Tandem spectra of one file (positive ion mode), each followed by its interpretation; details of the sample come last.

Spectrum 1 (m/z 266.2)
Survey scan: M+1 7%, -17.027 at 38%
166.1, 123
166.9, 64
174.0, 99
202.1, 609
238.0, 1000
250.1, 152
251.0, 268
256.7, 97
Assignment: Ion formula probably C13H32NO4+. This spectrum alone may not be enough to confirm it. It comes off at 36.6 min. Collision energy 35.

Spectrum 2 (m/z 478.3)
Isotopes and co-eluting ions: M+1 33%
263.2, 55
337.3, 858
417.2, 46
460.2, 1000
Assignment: Ion formula probably C23H45NO7P+. This spectrum alone may not be enough to confirm it. It comes off at 39.6 min. Collision energy 35.

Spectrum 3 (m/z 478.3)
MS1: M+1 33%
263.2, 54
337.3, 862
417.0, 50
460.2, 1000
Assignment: Ion formula probably C23H45NO7P+. This spectrum alone may not be enough to confirm it. It comes off at 39.6 min. Collision energy 35.

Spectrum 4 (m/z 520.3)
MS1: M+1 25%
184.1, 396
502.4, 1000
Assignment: Ion formula probably C26H51NO7P+. This spectrum alone may not be enough to confirm it. It comes off at 40.1 min. Collision energy 35.

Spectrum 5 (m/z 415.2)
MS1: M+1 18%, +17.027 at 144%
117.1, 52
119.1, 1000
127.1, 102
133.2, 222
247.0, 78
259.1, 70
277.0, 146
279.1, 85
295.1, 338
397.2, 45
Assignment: Ion formula probably C24H31O6+. This spectrum alone may not be enough to confirm it. It comes off at 40.5 min. Collision energy 35.

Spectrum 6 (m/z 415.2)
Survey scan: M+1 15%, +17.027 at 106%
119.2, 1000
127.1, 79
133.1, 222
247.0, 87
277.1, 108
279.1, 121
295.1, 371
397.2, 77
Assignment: Ion formula probably C24H31O6+. This spectrum alone may not be enough to confirm it. It comes off at 40.5 min. Collision energy 35.

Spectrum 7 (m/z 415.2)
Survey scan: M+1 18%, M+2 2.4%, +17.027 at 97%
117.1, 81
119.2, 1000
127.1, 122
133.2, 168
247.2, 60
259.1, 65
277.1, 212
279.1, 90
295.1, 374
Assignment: Ion formula probably C24H31O6+. This spectrum alone may not be enough to confirm it. It comes off at 40.5 min. Collision energy 35.

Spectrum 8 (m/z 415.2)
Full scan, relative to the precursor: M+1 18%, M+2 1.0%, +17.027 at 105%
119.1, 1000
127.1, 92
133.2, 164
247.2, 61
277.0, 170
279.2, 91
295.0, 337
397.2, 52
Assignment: Ion formula probably C24H31O6+. This spectrum alone may not be enough to confirm it. It comes off at 40.6 min. Collision energy 35.

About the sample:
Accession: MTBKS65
